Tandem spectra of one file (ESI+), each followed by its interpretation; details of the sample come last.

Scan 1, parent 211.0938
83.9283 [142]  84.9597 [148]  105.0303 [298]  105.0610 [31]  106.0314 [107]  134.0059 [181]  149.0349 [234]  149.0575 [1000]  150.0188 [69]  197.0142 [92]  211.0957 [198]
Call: Composition C11H15O4+; not identified further. A better scan would help confirm this. Some main peaks are unassigned, so the spectrum may be mixed. Eluted at 2.6 min.

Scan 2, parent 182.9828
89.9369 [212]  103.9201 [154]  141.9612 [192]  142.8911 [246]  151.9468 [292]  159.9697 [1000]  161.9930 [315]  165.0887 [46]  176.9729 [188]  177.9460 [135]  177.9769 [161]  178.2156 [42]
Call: Reads as inorganic or metal-containing ion. A better scan would help confirm this. Confidence 0.59. Eluted at 0.8 min.

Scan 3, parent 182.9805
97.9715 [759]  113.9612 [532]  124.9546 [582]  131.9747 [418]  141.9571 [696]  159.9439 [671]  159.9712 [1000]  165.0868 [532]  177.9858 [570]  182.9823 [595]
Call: Reads as inorganic or metal-containing ion. Confidence 0.80. Eluted at 1.1 min.

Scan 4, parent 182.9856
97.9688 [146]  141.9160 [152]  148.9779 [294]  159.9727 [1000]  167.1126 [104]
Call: Reads as inorganic or metal-containing ion. A better scan would help confirm this. Confidence 0.72. Eluted at 1.9 min.

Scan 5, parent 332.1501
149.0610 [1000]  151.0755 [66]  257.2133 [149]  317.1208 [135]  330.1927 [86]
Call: Composition C18H22NO5+; not identified further. A better scan would help confirm this. Confidence 0.93. Eluted at 7.1 min.
Fragment ions: 149.0610 C9H9O2+ | 151.0755 C9H11O2+

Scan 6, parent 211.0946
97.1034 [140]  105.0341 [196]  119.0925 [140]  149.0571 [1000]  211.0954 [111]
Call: Composition C11H15O4+; not identified further. A better scan would help confirm this. Some main peaks are unassigned, so the spectrum may be mixed. Eluted at 2.0 min.

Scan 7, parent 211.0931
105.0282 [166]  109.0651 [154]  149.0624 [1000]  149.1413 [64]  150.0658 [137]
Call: Tentative composition C11H15O4+. A better scan would help confirm this. Some main peaks are unassigned, so the spectrum may be mixed. Eluted at 4.3 min.

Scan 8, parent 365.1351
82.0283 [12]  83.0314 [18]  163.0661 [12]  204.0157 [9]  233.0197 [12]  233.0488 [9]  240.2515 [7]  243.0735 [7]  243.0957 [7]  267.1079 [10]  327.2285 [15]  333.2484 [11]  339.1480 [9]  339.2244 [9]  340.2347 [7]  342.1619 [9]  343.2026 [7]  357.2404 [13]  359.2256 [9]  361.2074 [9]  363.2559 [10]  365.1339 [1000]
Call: Tentative composition C20H22NaO5+. This ion alone may not settle the call. Eluted at 2.5 min.

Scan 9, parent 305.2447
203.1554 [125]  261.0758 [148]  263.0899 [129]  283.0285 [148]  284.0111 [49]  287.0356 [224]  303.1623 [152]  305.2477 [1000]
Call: Tentative composition C18H34NaO2+. This ion alone may not settle the call. Eluted at 3.4 min.

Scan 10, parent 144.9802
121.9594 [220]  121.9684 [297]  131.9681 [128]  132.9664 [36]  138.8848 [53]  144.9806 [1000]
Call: Tentative composition C2H7ClO3P+. A better scan would help confirm this. Eluted at 9.0 min.

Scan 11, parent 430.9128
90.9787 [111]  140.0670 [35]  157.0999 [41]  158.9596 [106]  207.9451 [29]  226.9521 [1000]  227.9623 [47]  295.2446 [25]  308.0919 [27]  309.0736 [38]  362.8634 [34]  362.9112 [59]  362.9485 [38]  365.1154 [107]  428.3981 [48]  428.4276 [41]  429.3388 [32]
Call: Reads as inorganic or metal-containing ion. Confidence 0.80. Eluted at 9.9 min.

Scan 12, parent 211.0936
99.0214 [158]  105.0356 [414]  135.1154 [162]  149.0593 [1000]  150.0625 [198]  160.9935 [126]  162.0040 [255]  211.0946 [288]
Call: Likely formula C11H14O4 ([M+H]+, ion C11H15O4+). A better scan would help confirm this. Confidence 0.82. Eluted at 4.9 min.
Possible structures for C11H14O4 [M+H]+ (probability): 2-(2-Hydroxyethoxy)ethyl benzoate, O=C(OCCOCCO)c1ccccc1, p=0.36 | 2-(methoxymethoxy)ethyl benzoate, COCOCCOC(=O)c1ccccc1, p=0.04 | other, p=0.60
Fragment ions: 149.0593 C9H9O2+ (C2H6O2 lost) | 211.0946 C11H15O4+ (precursor)

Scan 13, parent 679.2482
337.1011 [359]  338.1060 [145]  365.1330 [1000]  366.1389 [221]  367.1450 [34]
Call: Tentative formulas, best first: C33H44O13P+ (100% of fragment height); C29H43O18+ (96% of fragment height). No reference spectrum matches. Eluted at 2.7 min.

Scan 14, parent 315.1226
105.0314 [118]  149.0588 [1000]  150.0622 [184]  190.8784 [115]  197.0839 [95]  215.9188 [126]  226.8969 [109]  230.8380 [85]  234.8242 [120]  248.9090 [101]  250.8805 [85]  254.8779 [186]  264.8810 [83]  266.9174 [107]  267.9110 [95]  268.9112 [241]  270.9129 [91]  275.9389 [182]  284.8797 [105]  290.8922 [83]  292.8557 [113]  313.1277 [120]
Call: Tentative composition C18H19O5+. This ion alone may not settle the call. Some main peaks are unassigned, so the spectrum may be mixed. Eluted at 10.0 min.

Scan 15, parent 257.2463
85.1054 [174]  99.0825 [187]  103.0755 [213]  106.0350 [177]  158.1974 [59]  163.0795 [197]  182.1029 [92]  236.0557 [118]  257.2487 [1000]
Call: Tentative composition C16H33O2+. Eluted at 1.6 min.

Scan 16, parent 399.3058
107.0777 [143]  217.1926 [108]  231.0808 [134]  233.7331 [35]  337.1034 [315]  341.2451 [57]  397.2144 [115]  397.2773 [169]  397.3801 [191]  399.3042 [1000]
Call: Tentative composition C28H40Na+. This ion alone may not settle the call. Eluted at 8.9 min.

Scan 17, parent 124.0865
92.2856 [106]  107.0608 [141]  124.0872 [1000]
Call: Tentative composition C6H10N3+. May be an in-source fragment. Confidence 0.73. Eluted at 7.7 min.
Fragment ions: 107.0608 C6H7N2+ (NH3 lost) | 124.0872 C6H10N3+ (precursor)

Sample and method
Acquired on: maXis
Run type: blank
Method: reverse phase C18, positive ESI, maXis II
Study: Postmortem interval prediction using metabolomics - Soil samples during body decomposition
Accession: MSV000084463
